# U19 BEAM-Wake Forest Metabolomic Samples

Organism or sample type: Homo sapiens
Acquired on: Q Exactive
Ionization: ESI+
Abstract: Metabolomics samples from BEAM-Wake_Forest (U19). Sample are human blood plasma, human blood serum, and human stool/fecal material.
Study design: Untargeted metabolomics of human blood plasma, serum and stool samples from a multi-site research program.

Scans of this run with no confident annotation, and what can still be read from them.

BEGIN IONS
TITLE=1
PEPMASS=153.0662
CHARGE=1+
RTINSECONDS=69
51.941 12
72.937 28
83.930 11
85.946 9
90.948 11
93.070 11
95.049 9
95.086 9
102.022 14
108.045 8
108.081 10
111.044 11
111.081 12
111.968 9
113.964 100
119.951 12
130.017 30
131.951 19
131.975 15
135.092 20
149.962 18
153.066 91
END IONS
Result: Tentative composition C7H9N2O2+. Some main peaks are unassigned, so the spectrum may be mixed.

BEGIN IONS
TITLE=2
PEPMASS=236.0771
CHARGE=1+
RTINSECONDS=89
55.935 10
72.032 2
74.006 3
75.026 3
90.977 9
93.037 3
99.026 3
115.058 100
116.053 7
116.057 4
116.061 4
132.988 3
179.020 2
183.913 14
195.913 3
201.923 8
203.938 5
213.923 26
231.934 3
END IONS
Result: Formula candidates: C9H18NO2S2+ (40% of fragment height). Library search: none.

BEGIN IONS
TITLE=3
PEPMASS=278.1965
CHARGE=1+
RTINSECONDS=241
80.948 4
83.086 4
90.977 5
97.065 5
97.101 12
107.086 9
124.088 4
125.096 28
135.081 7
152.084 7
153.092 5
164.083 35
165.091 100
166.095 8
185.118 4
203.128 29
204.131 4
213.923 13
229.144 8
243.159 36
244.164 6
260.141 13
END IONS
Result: C13H28NO5+; most likely C13H24O5 as [M+NH4]+. No structure assigned. A better scan would help confirm this.
Structure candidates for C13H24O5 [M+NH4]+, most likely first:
- 9-O-(3-hydroxypropyl) 1-O-methyl nonanedioate, COC(=O)CCCCCCCC(=O)OCCCO (in silico), p=0.13
- 9-(4-hydroxybutoxy)-9-oxononanoic acid, O=C(O)CCCCCCCC(=O)OCCCCO, p=0.03
- other, p=0.84
Peaks:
- 243.159 C13H23O4+ loss of H2O + NH3
- 229.144 C12H21O4+ loss of CH7NO
- 203.128 C10H19O4+ loss of C3H9NO
- 165.091 C10H13O2+
- 164.083 C10H12O2+•
- 135.081 C9H11O+
- 125.096 C8H13O+
- 107.086 C8H11+
- 97.101 C7H13+
- 97.065 C6H9O+
- 83.086 C6H11+

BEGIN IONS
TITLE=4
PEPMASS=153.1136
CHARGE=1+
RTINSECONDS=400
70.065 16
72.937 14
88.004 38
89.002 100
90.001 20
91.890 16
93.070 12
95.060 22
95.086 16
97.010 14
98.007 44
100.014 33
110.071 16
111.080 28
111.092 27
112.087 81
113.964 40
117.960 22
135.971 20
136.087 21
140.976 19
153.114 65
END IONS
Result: The ion is C7H13N4+. A better scan would help confirm this. Some main peaks are unassigned, so the spectrum may be mixed.

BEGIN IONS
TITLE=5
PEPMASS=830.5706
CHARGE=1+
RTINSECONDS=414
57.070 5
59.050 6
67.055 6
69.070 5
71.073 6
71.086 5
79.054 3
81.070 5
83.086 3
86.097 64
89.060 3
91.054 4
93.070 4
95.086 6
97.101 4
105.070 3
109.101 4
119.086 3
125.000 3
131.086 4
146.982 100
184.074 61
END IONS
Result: C46H82NNaO8P+; most likely C46H82NO8P as [M+Na]+. No structure assigned.
Peaks:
- 146.982 C2H5NaO4P+
- 97.101 C7H13+
- 95.086 C7H11+
- 93.070 C7H9+
- 91.054 C7H7+
- 86.097 C5H12N+
- 81.070 C6H9+
- 71.086 C5H11+
- 69.070 C5H9+
- 67.055 C5H7+
- 59.050 C3H7O+
- 57.070 C4H9+

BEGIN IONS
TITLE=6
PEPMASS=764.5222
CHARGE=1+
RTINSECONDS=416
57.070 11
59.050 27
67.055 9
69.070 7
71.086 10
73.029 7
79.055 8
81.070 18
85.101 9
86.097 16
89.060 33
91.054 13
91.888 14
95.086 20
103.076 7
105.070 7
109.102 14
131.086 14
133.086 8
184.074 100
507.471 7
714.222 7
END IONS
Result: Tentative composition C43H75NO8P+.
Peaks:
- 184.074 C5H15NO4P+
- 131.086 C10H11+
- 109.102 C8H13+
- 105.070 C8H9+
- 103.076 C5H11O2+
- 95.086 C7H11+
- 91.054 C7H7+
- 86.097 C5H12N+
- 85.101 C6H13+
- 81.070 C6H9+
- 79.055 C6H7+
- 73.029 C3H5O2+
- 71.086 C5H11+
- 69.070 C5H9+
- 67.055 C5H7+
- 59.050 C3H7O+
- 57.070 C4H9+

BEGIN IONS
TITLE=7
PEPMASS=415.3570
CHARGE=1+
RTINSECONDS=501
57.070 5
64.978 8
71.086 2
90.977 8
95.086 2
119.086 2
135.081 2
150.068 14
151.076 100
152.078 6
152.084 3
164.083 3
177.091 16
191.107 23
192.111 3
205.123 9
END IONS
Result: Tentative composition C28H47O2+. Likely class: Prenol lipids.
Structure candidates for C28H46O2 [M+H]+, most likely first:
- CC(C)=CCCC(C)CCCC(C)CCCC1(C)CCc2cc(O)c(C)c(C)c2O1, p=0.14
- CC(C)=CCCC(C)CCCC(C)CCCC1(C)CCc2c(C)c(O)cc(C)c2O1, p=0.13
- other, p=0.73
Peaks:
- 205.123 C13H17O2+
- 191.107 C12H15O2+
- 177.091 C11H13O2+
- 151.076 C9H11O2+
- 150.068 C9H10O2+•
- 57.070 C4H9+
